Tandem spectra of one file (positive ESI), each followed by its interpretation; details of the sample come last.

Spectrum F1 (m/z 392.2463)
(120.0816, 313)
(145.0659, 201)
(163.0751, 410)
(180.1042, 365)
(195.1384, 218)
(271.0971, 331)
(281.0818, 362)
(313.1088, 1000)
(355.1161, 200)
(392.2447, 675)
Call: Low-mass fragments fit 120.0816 C8H10N+. Elutes at 3.5 min.

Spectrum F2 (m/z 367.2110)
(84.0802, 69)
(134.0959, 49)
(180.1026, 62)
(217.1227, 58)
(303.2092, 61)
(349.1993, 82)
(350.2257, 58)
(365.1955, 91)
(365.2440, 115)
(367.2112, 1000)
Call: Mass differences fit H2O to 349.1993. Low-mass fragments fit 84.0802 C5H10N+. Elutes at 3.6 min.

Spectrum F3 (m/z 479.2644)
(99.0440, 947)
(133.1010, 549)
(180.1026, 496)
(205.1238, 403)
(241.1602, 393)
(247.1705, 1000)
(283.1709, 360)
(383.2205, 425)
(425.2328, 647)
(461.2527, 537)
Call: Likely formula C26H38O8 ([M+H]+, ion C26H39O8+). Estimated probability 0.81. Elutes at 3.7 min.
Fragment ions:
- m/z 99.0440 C5H7O2+
- m/z 133.1010 C10H13+
- m/z 205.1238 C13H17O2+
- m/z 241.1602 C17H21O+
- m/z 247.1705 C16H23O2+
- m/z 283.1709 C19H23O2+ loss of C7H16O6
- m/z 383.2205 C24H31O4+ loss of C2H8O4
- m/z 425.2328 C26H33O5+ loss of 3 H2O
- m/z 461.2527 C26H37O7+ loss of H2O
Possible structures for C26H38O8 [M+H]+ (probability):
- C=C1CC2C(C)(CCC(=O)O)C(C(C)(C)O)CCC2(C)C2C(=O)OC(C)(C(=O)OC)C(=O)C12C (18%)
- C=C1CC2C(C)(CCC(=O)O)C(C(C)(C)O)CCC2(C)C2(C(=O)OC)C(=O)C(C)(O)C(=O)C12C (4%)
- none of these (78%)

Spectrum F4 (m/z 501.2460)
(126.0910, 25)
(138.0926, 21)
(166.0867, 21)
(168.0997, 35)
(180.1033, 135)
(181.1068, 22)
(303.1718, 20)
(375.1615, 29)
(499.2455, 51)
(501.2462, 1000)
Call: Ion formula C26H38NaO8+; adduct and structure open. This ion alone may not settle the call. Elutes at 3.8 min.

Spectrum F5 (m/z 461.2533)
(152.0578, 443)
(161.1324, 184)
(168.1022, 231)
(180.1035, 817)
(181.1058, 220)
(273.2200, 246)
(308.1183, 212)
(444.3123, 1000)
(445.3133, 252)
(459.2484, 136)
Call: Ion formula C26H37O7+; adduct and structure open. This ion alone may not settle the call. Much of the strong signal is not assigned to this ion. Elutes at 3.8 min.

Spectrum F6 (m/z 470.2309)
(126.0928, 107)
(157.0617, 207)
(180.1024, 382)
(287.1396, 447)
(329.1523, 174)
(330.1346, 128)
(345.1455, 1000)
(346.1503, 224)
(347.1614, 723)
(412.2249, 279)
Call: Tentative composition C25H32N3O6+. Estimated probability 0.67. Elutes at 3.8 min.
Fragment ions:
- m/z 126.0928 C7H12NO+
- m/z 157.0617 C6H9N2O3+
- m/z 180.1024 C10H14NO2+
- m/z 287.1396 C16H19N2O3+ loss of C9H13NO3
- m/z 330.1346 C18H20NO5+ loss of C7H12N2O
- m/z 345.1455 C18H21N2O5+ loss of C7H11NO
- m/z 347.1614 C18H23N2O5+ loss of C7H9NO
- m/z 412.2249 C23H30N3O4+ loss of C2H2O2

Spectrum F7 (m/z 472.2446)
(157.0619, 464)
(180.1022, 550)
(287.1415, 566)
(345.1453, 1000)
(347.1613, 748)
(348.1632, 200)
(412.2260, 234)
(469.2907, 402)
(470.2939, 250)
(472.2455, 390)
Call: Mass differences fit C2H4O2 to 412.2260. Elutes at 3.8 min.

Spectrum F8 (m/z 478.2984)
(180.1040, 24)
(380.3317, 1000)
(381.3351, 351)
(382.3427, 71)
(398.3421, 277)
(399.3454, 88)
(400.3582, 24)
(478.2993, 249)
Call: Tentative composition C27H44NO4S+. Estimated probability 0.63. Elutes at 3.9 min.
Fragment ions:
- m/z 380.3317 C27H42N+ loss of H2O4S
- m/z 398.3421 C27H44NO+ loss of SO3
- m/z 478.2993 C27H44NO4S+ precursor

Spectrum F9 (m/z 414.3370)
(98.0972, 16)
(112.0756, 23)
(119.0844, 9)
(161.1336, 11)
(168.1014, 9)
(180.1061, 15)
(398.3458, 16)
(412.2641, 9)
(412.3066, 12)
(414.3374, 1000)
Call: Tentative composition C27H44NO2+. Estimated probability 0.56. Elutes at 3.9 min.
Fragment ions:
- m/z 98.0972 C6H12N+
- m/z 112.0756 C6H10NO+
- m/z 119.0844 C9H11+
- m/z 161.1336 C12H17+
- m/z 168.1014 C9H14NO2+
- m/z 414.3374 C27H44NO2+ precursor
Possible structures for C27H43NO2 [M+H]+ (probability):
- Rubijervine, CC1CCC2C(C)C3C(CC4C5CC=C6CC(O)CCC6(C)C5CC(O)C43C)N2C1 (32%)
- Ebeiedinone, CC1CCC2C(C)C3CCC4C(CC5C4CC(=O)C4CC(O)CCC45C)C3CN2C1 (4%)
- none of these (64%)

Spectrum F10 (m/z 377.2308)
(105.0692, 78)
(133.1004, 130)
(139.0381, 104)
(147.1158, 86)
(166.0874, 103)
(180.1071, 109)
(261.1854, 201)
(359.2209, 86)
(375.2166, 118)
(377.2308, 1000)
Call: Mass differences fit H2O to 359.2209. Elutes at 3.9 min.

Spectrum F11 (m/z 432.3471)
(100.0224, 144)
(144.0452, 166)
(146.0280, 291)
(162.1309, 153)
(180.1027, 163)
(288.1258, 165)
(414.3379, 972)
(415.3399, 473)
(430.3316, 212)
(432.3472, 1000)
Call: Tentative composition C27H46NO3+. Elutes at 4.0 min.

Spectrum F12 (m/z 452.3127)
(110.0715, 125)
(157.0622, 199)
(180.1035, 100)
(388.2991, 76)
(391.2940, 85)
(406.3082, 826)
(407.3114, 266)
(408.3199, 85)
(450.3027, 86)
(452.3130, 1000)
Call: Likely formula C24H41N3O5 ([M+H]+, ion C24H42N3O5+). Estimated probability 0.74. Elutes at 4.1 min.
Fragment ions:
- m/z 110.0715 C5H8N3+
- m/z 157.0622 C6H9N2O3+
- m/z 180.1035 C10H14NO2+
- m/z 388.2991 C23H38N3O2+ loss of CH2O2 + H2O
- m/z 391.2940 C23H39N2O3+ loss of CH3NO2
- m/z 406.3082 C23H40N3O3+ loss of CH2O2
- m/z 408.3199 C23H42N3O3+ loss of CO2
- m/z 452.3130 C24H42N3O5+ precursor
Possible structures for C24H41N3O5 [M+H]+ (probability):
- O=C(O)CCCCCCCCCCCCCCCCC(=O)NC(Cc1cnc[nH]1)C(=O)O (in silico) (17%)
- none of these (83%)

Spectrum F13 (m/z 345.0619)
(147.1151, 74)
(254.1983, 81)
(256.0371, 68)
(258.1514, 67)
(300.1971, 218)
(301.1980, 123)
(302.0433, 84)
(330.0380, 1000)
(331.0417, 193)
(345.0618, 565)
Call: Likely formula C17H12O8 ([M+H]+, ion C17H13O8+). This scan alone may not settle the call. Estimated probability 0.91. Elutes at 4.2 min.
Possible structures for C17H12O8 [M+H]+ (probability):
- 5,3',4'-Trihydroxy-3-methoxy-6,7-methylenedioxyflavone, COc1c(-c2ccc(O)c(O)c2)oc2cc3c(c(O)c2c1=O)OCO3 (43%)
- Wharangin, COc1c(-c2ccc(O)c(O)c2)oc2c3c(cc(O)c2c1=O)OCO3 (5%)
- none of these (52%)

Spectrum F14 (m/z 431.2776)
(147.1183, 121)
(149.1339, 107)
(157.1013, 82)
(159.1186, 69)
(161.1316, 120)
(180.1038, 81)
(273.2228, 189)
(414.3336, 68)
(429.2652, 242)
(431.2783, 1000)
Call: Low-mass fragments fit 149.1339 C11H17+. Elutes at 4.5 min.

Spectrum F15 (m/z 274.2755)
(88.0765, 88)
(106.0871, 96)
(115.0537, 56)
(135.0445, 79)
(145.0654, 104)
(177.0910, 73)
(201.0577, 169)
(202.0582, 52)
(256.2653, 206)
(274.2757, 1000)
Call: Likely formula C16H35NO2 ([M+H]+, ion C16H36NO2+). Elutes at 4.5 min.

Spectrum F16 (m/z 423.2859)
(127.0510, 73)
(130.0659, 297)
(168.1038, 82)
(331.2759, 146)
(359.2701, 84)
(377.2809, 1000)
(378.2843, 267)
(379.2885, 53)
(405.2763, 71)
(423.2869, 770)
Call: Likely formula C23H38N2O5 ([M+H]+, ion C23H39N2O5+). Estimated probability 0.89. Elutes at 4.5 min.
Fragment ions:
- m/z 127.0510 C5H7N2O2+
- m/z 130.0659 C9H8N+
- m/z 168.1038 C9H14NO2+
- m/z 331.2759 C21H35N2O+ loss of C2H4O4
- m/z 359.2701 C22H35N2O2+ loss of CH2O2 + H2O
- m/z 377.2809 C22H37N2O3+ loss of CH2O2
- m/z 405.2763 C23H37N2O4+ loss of H2O
- m/z 423.2869 C23H39N2O5+ precursor

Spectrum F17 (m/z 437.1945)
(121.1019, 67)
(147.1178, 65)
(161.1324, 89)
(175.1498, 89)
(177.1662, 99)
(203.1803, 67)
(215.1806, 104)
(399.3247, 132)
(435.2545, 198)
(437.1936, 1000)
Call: Low-mass fragments fit 147.1178 C11H15+, 121.1019 C9H13+. Elutes at 5.0 min.

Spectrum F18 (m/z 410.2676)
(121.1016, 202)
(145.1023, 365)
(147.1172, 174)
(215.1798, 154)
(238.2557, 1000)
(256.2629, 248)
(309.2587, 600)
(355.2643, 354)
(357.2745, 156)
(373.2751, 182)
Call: Low-mass fragments fit 145.1023 C11H13+. Elutes at 5.0 min.

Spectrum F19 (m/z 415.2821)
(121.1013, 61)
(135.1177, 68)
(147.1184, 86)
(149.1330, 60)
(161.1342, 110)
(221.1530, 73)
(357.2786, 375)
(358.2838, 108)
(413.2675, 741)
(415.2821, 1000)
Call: Ion formula C24H40NaO4+; adduct and structure open. Elutes at 5.1 min.

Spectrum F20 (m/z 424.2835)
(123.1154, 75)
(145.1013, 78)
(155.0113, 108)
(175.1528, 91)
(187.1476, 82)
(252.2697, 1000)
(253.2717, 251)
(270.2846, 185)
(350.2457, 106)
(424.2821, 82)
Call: Likely the lipid LPE O-15:1 (C20H42NO6P, [M+H]+). Estimated probability 0.83. Elutes at 5.3 min.
Fragment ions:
- m/z 145.1013 C11H13+
- m/z 155.0113 C3H8O5P+
- m/z 187.1476 C14H19+
- m/z 252.2697 C17H34N+ loss of C3H9O6P
- m/z 350.2457 C17H37NO4P+ loss of C3H6O2
- m/z 424.2821 C20H43NO6P+ precursor

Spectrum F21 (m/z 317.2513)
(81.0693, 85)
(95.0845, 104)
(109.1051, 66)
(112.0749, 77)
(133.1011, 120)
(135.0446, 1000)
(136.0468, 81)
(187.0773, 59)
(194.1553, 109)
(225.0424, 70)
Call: Tentative composition C21H33O2+. This scan alone may not settle the call. Estimated probability 0.86. Elutes at 5.3 min.
Fragment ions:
- m/z 81.0693 C6H9+
- m/z 95.0845 C7H11+
- m/z 133.1011 C10H13+ loss of C11H20O2
- m/z 135.0446 C8H7O2+ loss of C13H26

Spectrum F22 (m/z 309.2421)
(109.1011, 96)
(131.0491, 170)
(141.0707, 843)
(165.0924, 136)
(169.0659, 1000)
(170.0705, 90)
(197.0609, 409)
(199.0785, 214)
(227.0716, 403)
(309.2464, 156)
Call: Ion formula C19H33O3+; adduct and structure open. This scan alone may not settle the call. Elutes at 5.5 min.

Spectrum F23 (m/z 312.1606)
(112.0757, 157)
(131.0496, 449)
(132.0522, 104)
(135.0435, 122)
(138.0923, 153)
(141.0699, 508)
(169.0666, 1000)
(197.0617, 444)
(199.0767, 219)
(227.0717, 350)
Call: [M+H]+ of C19H21NO3; best candidate, uncertain: Piperettine, O=C(C=CC=CC=Cc1ccc2c(c1)OCO2)N1CCCCC1. Estimated probability 0.69. Elutes at 5.5 min.
Fragment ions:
- m/z 112.0757 C6H10NO+
- m/z 131.0496 C9H7O+ loss of C10H15NO2
- m/z 135.0435 C8H7O2+ loss of C11H15NO
- m/z 138.0923 C8H12NO+ loss of C11H10O2
- m/z 141.0699 C11H9+ loss of C8H13NO3
- m/z 169.0666 C12H9O+ loss of C7H13NO2
- m/z 197.0617 C13H9O2+ loss of C6H13NO
- m/z 199.0767 C13H11O2+ loss of C6H11NO
- m/z 227.0717 C14H11O3+ loss of C5H11N
Possible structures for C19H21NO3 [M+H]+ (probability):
- Piperettine, O=C(C=CC=CC=Cc1ccc2c(c1)OCO2)N1CCCCC1 (69%)
- none of these (31%)

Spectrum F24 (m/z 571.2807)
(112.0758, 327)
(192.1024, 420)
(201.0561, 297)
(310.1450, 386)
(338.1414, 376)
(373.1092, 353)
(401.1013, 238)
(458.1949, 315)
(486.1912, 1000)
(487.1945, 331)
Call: Tentatively O=C(C1C=CC(c2ccc3c(c2)OCO3)C(C=Cc2ccc3c(c2)OCO3)C1C(=O)N1CCCCC1)N1CCCCC1 or a related isomer (C34H38N2O6, [M+H]+). Estimated probability 0.51. Elutes at 5.6 min.
Fragment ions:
- m/z 112.0758 C6H10NO+
- m/z 192.1024 C11H14NO2+
- m/z 201.0561 C12H9O3+
- m/z 310.1450 C19H20NO3+
- m/z 338.1414 C20H20NO4+
- m/z 373.1092 C23H17O5+ loss of C11H22N2O
- m/z 401.1013 C24H17O6+ loss of C10H22N2
- m/z 458.1949 C28H28NO5+ loss of C6H11NO
- m/z 486.1912 C29H28NO6+ loss of C5H11N
Possible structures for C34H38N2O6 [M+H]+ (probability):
- O=C(C1C=CC(c2ccc3c(c2)OCO3)C(C=Cc2ccc3c(c2)OCO3)C1C(=O)N1CCCCC1)N1CCCCC1 (29%)
- O=C(C1C=CC(c2ccc3c(c2)OCO3)C(C(=O)N2CCCCC2)C1C=Cc1ccc2c(c1)OCO2)N1CCCCC1 (13%)
- Pipercyclobutanamide A(rel), O=C(C=CC1C(C=Cc2ccc3c(c2)OCO3)C(C(=O)N2CCCCC2)C1c1ccc2c(c1)OCO2)N1CCCCC1 (5%)
- O=C(C=CC1C(c2ccc3c(c2)OCO3)C=CC(C(=O)N2CCCCC2)C1c1ccc2c(c1)OCO2)N1CCCCC1 (5%)
- O=C(C1C(C=Cc2ccc3c(c2)OCO3)C(C=Cc2ccc3c(c2)OCO3)C1C(=O)N1CCCCC1)N1CCCCC1 (3%)
- none of these (45%)

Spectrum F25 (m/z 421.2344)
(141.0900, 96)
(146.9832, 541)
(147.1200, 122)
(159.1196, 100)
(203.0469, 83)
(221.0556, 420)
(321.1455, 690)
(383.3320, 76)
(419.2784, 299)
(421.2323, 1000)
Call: [M+Na]+ of C18H39O7P; best candidate, uncertain: Tri(butoxyethyl)phosphate, CCCCOCCOP(=O)(OCCOCCCC)OCCOCCCC. Estimated probability 0.56. Elutes at 5.7 min.
Fragment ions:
- m/z 221.0556 C6H15NaO5P+
- m/z 321.1455 C12H27NaO6P+ loss of C6H12O
- m/z 421.2323 C18H39NaO7P+ precursor
Possible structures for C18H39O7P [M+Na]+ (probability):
- Tri(butoxyethyl)phosphate, CCCCOCCOP(=O)(OCCOCCCC)OCCOCCCC (56%)
- tris[2-(2-methylpropoxy)ethyl] phosphate, CC(C)COCCOP(=O)(OCCOCC(C)C)OCCOCC(C)C (12%)
- tris[2-[(2-methylpropan-2-yl)oxy]ethyl] phosphate, CC(C)(C)OCCOP(=O)(OCCOC(C)(C)C)OCCOC(C)(C)C (7%)
- none of these (25%)

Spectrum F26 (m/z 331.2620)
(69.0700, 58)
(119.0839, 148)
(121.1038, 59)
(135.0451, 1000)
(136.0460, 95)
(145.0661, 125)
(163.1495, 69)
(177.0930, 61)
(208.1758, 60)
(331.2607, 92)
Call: Low-mass fragments fit 163.1495 C12H19+, 69.0700 C5H9+. Tentative formulas, best first: C22H35O2+ (63% of fragment height). Elutes at 5.8 min.

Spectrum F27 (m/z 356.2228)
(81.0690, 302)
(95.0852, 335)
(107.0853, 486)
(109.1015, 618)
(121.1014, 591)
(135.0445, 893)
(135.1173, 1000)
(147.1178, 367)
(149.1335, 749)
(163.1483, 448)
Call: Tentative composition C22H30NO3+. Estimated probability 0.88. Elutes at 5.8 min.
Fragment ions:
- m/z 81.0690 C6H9+
- m/z 95.0852 C7H11+
- m/z 107.0853 C8H11+
- m/z 109.1015 C8H13+
- m/z 121.1014 C9H13+
- m/z 135.0445 C8H7O2+
- m/z 135.1173 C10H15+
- m/z 147.1178 C11H15+
- m/z 149.1335 C11H17+
- m/z 163.1483 C12H19+ loss of C10H11NO3

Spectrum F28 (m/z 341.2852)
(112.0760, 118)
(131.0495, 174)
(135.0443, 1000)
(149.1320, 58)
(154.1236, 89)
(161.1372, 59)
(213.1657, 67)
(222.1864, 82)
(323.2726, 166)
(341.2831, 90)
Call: Ion formula C24H37O+; adduct and structure open. Much of the strong signal is not assigned to this ion. Elutes at 5.8 min.

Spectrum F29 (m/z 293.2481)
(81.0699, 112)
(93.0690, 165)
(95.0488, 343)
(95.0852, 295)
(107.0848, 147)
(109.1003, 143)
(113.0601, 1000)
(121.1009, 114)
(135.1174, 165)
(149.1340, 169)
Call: Likely formula C19H32O2 ([M+H]+, ion C19H33O2+). Estimated probability 0.73. Elutes at 5.9 min.
Fragment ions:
- m/z 81.0699 C6H9+
- m/z 93.0690 C7H9+
- m/z 95.0488 C6H7O+ loss of C13H26O
- m/z 95.0852 C7H11+ loss of C12H22O2
- m/z 107.0848 C8H11+ loss of C11H22O2
- m/z 109.1003 C8H13+ loss of C11H20O2
- m/z 113.0601 C6H9O2+ loss of C13H24
- m/z 121.1009 C9H13+ loss of C10H20O2
- m/z 135.1174 C10H15+ loss of C9H18O2
- m/z 149.1340 C11H17+ loss of C8H16O2

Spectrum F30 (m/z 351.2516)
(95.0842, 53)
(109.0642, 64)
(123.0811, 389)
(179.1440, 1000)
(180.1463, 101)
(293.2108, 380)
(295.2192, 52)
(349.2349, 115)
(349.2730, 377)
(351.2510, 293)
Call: Tentative formulas, best first: C19H36NaO4+ (59% of fragment height). Elutes at 6.0 min.

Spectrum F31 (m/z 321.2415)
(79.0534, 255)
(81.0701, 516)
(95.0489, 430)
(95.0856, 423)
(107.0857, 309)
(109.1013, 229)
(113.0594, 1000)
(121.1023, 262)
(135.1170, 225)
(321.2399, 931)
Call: [M+Na]+ of C18H34O3; best candidate, uncertain: 10-Oxooctadecanoic acid, CCCCCCCCC(=O)CCCCCCCCC(=O)O. Likely class: Fatty Acyls. This ion alone may not settle the call. Estimated probability 0.59. Elutes at 6.1 min.
Fragment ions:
- m/z 81.0701 C6H9+
- m/z 95.0489 C6H7O+
- m/z 95.0856 C7H11+
- m/z 107.0857 C8H11+
- m/z 109.1013 C8H13+
- m/z 113.0594 C6H9O2+
- m/z 121.1023 C9H13+
- m/z 135.1170 C10H15+ loss of C8H19NaO3
- m/z 321.2399 C18H34NaO3+ precursor

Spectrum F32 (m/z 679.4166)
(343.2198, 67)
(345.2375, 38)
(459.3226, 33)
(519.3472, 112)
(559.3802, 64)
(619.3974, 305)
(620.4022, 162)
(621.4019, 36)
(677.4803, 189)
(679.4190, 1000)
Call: Tentative composition C39H60NaO8+. Estimated probability 0.73. Elutes at 6.6 min.
Fragment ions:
- m/z 619.3974 C37H56NaO6+ loss of C2H4O2
- m/z 679.4190 C39H60NaO8+ precursor

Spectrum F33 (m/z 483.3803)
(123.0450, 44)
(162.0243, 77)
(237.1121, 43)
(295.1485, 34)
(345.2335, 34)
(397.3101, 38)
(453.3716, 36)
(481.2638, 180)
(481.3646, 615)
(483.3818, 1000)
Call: Tentative composition C30H52NaO3+. This scan alone may not settle the call. Elutes at 6.8 min.

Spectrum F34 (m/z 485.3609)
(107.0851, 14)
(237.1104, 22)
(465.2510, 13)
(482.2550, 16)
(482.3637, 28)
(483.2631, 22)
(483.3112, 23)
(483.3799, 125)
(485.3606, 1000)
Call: Ion formula C29H50NaO4+; adduct and structure open. This ion alone may not settle the call. Elutes at 6.8 min.

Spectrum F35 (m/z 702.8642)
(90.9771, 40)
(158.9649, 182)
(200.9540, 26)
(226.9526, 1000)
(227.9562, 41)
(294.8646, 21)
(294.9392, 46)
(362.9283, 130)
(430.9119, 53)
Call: Likely salt cluster ion: C7H14O21P2Na9+. Estimated probability 0.82. Elutes at 8.6 min.

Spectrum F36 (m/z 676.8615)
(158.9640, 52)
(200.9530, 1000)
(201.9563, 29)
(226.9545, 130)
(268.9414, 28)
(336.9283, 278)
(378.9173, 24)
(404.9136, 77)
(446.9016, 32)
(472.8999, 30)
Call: Reads as inorganic or metal-containing ion. Estimated probability 0.80. Elutes at 8.6 min.

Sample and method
Sample origin: Homo sapiens
Acquired on: maXis
Preparation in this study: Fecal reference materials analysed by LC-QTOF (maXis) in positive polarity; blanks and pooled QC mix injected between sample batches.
Study design: NIST research grade test materials of homogenized human fecal material from vegan and omnivore donors, in lyophilized and aqueous forms, were analysed by LC-MS in positive mode. Each sample was run in triplicate injections alongside blanks and pooled QC mixes.
This injection: method: positive polarity, maXis Q-TOF; material: homogenized human fecal material
Title: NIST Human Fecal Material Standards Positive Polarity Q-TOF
